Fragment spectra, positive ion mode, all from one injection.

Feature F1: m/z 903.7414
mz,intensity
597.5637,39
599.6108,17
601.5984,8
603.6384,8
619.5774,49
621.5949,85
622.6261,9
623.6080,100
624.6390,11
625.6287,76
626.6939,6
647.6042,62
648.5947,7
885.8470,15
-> Tentative composition C57H100NaO6+. A better scan would help confirm this. Confidence 0.75. Observed at 27.5 min.
Peak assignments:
- 597.5637 C41H73O2+
- 599.6108 C40H80NaO+
- 619.5774 C42H76NaO+
- 621.5949 C42H78NaO+

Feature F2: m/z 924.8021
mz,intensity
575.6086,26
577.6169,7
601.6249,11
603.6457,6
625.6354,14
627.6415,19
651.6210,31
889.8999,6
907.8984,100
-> Composition C59H106NO6+; not identified further. A better scan would help confirm this. Observed at 27.5 min.

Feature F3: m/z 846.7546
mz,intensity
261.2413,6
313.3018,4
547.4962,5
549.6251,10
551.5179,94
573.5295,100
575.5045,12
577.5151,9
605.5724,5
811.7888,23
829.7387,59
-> Tentative composition C53H100NO6+. Observed at 27.5 min.

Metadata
Sample origin: Homo sapiens
MS platform: LTQ Velos ETD
Method: LC-MS/MS lipidomics positive mode
Material: blood plasma
Clinical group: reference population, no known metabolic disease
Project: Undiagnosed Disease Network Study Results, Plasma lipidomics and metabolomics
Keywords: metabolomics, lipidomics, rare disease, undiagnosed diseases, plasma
